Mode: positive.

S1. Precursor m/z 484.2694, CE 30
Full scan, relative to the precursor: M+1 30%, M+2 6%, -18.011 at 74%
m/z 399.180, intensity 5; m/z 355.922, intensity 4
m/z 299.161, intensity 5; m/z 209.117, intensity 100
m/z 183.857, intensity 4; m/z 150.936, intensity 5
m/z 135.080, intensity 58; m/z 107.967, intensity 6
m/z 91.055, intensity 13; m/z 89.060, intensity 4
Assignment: C28H38NO6+; most likely C28H34O6 as [M+NH4]+. No structure assigned. RT = 288 s

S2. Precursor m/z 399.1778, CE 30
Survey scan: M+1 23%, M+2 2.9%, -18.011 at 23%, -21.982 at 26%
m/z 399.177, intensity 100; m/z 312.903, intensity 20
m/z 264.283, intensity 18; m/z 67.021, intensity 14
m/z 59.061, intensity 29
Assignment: Tentative composition C21H28NaO6+. This ion alone may not settle the call. RT = 291 s

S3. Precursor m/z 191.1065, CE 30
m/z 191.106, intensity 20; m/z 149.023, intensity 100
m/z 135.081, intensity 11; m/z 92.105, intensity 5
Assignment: Ion formula C12H15O2+; adduct and structure open. This ion alone may not settle the call. Much of the strong signal is not assigned to this ion. The spectrum may be mixed. RT = 291 s

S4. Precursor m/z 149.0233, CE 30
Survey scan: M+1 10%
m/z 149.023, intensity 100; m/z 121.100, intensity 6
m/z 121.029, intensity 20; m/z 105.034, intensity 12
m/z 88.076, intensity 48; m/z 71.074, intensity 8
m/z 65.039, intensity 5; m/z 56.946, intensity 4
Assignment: Losses from the precursor: CO to 121.029, CO2 to 105.034. Ion formula C8H5O3+; adduct and structure open. This scan alone may not settle the call. RT = 292 s

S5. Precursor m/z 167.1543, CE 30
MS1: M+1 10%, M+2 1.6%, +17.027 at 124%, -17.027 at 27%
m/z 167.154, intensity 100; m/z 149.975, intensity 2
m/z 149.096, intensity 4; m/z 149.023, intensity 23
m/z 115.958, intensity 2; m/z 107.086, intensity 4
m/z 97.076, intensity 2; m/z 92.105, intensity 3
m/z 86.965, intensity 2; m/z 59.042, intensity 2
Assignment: Ion formula C10H19N2+; adduct and structure open. This ion alone may not settle the call. RT = 292 s

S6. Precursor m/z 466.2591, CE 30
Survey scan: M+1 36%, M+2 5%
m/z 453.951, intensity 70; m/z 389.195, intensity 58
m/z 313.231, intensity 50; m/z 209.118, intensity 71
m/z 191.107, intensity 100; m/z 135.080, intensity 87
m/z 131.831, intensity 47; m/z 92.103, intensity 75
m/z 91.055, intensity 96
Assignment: Tentative composition C28H36NO5+. This ion alone may not settle the call. (p = 0.88). RT = 293 s

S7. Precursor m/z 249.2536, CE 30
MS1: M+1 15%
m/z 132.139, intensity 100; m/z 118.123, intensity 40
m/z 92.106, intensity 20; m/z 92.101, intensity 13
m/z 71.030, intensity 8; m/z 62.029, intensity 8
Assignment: No annotation. RT = 293 s

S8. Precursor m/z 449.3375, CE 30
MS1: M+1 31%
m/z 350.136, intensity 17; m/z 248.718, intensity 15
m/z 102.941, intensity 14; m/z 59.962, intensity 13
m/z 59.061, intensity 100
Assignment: Tentative composition C26H45N2O4+. (p = 0.68). RT = 293 s

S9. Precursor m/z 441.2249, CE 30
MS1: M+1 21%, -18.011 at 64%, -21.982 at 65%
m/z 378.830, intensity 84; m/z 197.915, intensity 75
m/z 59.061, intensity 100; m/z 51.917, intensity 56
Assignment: Ion formula C24H34NaO6+; adduct and structure open. This ion alone may not settle the call. Much of the strong signal is not assigned to this ion. RT = 294 s

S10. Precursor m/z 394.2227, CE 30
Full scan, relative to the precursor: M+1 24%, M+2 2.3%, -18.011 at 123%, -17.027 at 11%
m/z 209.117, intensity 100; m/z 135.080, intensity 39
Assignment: Likely Bisphenol A bis(2,3-dihydroxypropyl) ether, CC(C)(c1ccc(OCC(O)CO)cc1)c1ccc(OCC(O)CO)cc1 (C21H28O6, [M+NH4]+). Class: Benzene and substituted derivatives. (p = 0.84). RT = 294 s.
Chance of each structure for C21H28O6 [M+NH4]+: Bisphenol A bis(2,3-dihydroxypropyl) ether, CC(C)(c1ccc(OCC(O)CO)cc1)c1ccc(OCC(O)CO)cc1: 84%; none of these: 16%

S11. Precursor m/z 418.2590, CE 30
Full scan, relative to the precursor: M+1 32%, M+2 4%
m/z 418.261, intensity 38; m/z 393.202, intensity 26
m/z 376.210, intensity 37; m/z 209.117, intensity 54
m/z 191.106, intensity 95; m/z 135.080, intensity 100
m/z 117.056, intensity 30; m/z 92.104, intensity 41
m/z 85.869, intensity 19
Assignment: Ion formula C24H36NO5+; adduct and structure open. This scan alone may not settle the call. RT = 295 s

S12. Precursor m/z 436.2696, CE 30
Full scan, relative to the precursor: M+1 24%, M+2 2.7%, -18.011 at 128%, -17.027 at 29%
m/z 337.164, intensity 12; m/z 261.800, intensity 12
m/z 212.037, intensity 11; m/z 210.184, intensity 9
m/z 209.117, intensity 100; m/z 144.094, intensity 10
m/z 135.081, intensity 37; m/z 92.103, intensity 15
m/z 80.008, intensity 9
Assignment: Tentative composition C24H38NO6+. This scan alone may not settle the call. RT = 295 s

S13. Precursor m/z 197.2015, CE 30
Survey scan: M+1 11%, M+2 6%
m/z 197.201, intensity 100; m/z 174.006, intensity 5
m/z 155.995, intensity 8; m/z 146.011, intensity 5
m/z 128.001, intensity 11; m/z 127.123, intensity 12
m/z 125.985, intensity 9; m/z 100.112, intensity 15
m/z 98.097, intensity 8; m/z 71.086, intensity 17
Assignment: Tentative composition C12H25N2+. The call may need more than this one scan. (p = 0.84). RT = 295 s

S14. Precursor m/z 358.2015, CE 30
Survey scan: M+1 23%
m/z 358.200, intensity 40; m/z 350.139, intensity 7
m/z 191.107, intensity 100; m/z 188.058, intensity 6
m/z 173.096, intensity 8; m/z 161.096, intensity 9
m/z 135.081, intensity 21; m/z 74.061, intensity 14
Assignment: Likely Bisphenol A diglycidyl ether, CC(C)(c1ccc(OCC2CO2)cc1)c1ccc(OCC2CO2)cc1 (C21H24O4, [M+NH4]+). Class: Benzene and substituted derivatives. (p = 0.88). RT = 296 s.
Chance of each structure for C21H24O4 [M+NH4]+: Bisphenol A diglycidyl ether, CC(C)(c1ccc(OCC2CO2)cc1)c1ccc(OCC2CO2)cc1: 88%; none of these: 12%

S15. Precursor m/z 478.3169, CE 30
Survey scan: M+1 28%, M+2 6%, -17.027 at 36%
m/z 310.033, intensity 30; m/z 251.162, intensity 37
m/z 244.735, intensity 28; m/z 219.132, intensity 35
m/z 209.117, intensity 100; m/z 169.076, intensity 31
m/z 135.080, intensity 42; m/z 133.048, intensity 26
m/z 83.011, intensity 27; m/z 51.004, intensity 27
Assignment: Ion formula C27H44NO6+; adduct and structure open. This scan alone may not settle the call. RT = 296 s

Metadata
Sample origin: Homo sapiens
Instrument: Thermo Q Exactive Orbitrap
Study design: Human CD34+ derived erythroid cells were CRISPR edited to delete GLUT1 (SLC2A1) or given a non-targeting guide, then differentiated into reticulocytes. Metabolomics and lipidomics were run to find metabolic changes from GLUT1 absence.
Sample: extract: MeOH:MeCN:H2O (5:3:2); material: cultured CD34+-derived reticulocytes; method: lipidomics, positive mode
Project: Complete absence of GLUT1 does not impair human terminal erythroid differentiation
